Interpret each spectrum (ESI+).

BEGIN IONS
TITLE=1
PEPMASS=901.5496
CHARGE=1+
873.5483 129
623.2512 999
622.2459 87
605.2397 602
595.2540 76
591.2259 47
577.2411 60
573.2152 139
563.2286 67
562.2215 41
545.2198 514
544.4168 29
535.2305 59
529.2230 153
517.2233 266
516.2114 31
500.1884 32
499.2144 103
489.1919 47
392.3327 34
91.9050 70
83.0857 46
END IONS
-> Tentative composition C55H73N4O7+. Observed at 621 s.
Structure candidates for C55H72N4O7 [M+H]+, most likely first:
  0.25 C=Cc1c(C)c2cc3nc(c4c5[nH]c(cc6nc(cc1[nH]2)C(C=O)=C6CC)c(C)c5C(=O)C4(O)C(=O)OC)C(CCC(=O)OCC=C(C)CCCC(C)CCCC(C)CCCC(C)C)C3C
  0.75 not listed
Fragment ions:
  623.2512 = C35H35N4O7+
  605.2397 = C35H33N4O6+
  595.2540 = C34H35N4O6+
  591.2259 = C34H31N4O6+
  573.2152 = C34H29N4O5+
  563.2286 = C33H31N4O5+
  562.2215 = C35H32NO6+
  545.2198 = C33H29N4O4+
  83.0857 = C6H11+

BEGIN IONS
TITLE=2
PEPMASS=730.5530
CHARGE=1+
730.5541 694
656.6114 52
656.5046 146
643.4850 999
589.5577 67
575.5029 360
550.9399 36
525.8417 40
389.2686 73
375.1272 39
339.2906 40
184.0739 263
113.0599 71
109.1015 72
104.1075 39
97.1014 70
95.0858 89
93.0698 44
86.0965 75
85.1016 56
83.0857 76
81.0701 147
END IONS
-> Fragments with one fitting formula: 113.0599 C6H9O2+, 109.1015 C8H13+, 97.1014 C7H13+, 95.0858 C7H11+, 86.0965 C5H12N+, 85.1016 C6H13+, 83.0857 C6H11+, 81.0701 C6H9+. Observed at 570 s.

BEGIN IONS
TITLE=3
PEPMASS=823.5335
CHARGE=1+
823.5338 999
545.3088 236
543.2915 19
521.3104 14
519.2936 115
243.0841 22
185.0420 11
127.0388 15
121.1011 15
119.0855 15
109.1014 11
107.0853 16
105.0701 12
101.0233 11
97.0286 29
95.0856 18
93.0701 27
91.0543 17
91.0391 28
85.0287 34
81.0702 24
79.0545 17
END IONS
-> Tentative composition C47H76NaO10+. Observed at 606 s.
Fragment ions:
  823.5338 = C47H76NaO10+ (precursor)
  545.3088 = C29H46NaO8+
  543.2915 = C29H44NaO8+
  243.0841 = C9H16NaO6+
  185.0420 = C6H10NaO5+
  127.0388 = C6H7O3+
  121.1011 = C9H13+
  119.0855 = C9H11+
  109.1014 = C8H13+
  107.0853 = C8H11+
  105.0701 = C8H9+
  101.0233 = C4H5O3+
  97.0286 = C5H5O2+
  95.0856 = C7H11+
  93.0701 = C7H9+
  91.0543 = C7H7+
  91.0391 = C3H7O3+
  85.0287 = C4H5O2+
  81.0702 = C6H9+
  79.0545 = C6H7+

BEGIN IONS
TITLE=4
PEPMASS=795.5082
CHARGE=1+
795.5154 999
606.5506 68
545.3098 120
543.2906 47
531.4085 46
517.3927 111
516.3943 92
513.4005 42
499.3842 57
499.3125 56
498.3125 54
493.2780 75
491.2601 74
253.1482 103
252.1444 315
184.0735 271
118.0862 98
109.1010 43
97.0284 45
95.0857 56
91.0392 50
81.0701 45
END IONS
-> Fragments with one fitting formula: 118.0862 C5H12NO2+, 109.1010 C8H13+, 95.0857 C7H11+, 91.0392 C3H7O3+, 81.0701 C6H9+. Observed at 568 s.

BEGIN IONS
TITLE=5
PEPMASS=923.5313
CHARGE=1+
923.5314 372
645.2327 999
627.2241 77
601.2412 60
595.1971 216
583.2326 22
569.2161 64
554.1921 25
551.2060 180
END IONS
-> C55H72N4NaO7+; most likely C55H72N4O7 as [M+Na]+. No structure assigned. Another ion of the same compound would help confirm this. Observed at 622 s.
Fragment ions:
  923.5314 = C55H72N4NaO7+ (precursor)
  627.2241 = C35H32N4NaO6+
  601.2412 = C34H34N4NaO5+
  595.1971 = C34H28N4NaO5+
  569.2161 = C33H30N4NaO4+

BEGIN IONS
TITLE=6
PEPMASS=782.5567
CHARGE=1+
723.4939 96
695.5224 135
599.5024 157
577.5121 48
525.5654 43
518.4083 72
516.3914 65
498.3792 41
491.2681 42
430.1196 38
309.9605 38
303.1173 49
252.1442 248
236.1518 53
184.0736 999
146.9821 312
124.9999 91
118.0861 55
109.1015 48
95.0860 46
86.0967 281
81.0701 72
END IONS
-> Fragments with one fitting formula: 118.0861 C5H12NO2+, 86.0967 C5H12N+, 81.0701 C6H9+. Observed at 595 s.

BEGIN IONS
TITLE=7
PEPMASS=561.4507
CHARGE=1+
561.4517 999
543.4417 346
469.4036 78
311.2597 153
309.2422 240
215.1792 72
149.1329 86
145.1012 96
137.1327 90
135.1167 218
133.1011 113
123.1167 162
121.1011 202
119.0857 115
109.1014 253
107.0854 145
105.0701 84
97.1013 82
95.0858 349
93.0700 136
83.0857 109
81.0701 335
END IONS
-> C35H61O5+; most likely C35H60O5 as [M+H]+. No structure assigned. Observed at 563 s.
Fragment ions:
  561.4517 = C35H61O5+ (precursor)
  543.4417 = C35H59O4+ (loss of H2O)
  469.4036 = C32H53O2+ (loss of C3H8O3)
  311.2597 = C19H35O3+
  309.2422 = C19H33O3+
  215.1792 = C16H23+
  149.1329 = C11H17+
  145.1012 = C11H13+
  137.1327 = C10H17+
  135.1167 = C10H15+
  133.1011 = C10H13+
  123.1167 = C9H15+
  121.1011 = C9H13+
  119.0857 = C9H11+
  109.1014 = C8H13+
  107.0854 = C8H11+
  105.0701 = C8H9+
  97.1013 = C7H13+
  95.0858 = C7H11+
  93.0700 = C7H9+
  83.0857 = C6H11+
  81.0701 = C6H9+

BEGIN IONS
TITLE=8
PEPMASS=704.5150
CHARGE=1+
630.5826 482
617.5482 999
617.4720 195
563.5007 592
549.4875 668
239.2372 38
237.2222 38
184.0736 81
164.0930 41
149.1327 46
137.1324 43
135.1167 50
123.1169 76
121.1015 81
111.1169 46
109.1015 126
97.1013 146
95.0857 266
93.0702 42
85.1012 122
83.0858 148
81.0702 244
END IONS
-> Fragments with one fitting formula: 135.1167 C10H15+, 123.1169 C9H15+, 121.1015 C9H13+, 109.1015 C8H13+, 97.1013 C7H13+, 95.0857 C7H11+, 85.1012 C6H13+, 83.0858 C6H11+, 81.0702 C6H9+. Observed at 567 s.

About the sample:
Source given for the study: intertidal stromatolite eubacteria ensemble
Acquired on: Q Exactive
Preparation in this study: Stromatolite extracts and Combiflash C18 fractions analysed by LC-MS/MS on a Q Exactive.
Sample: setting: intertidal pool; flag: 1; material: stromatolite
Study: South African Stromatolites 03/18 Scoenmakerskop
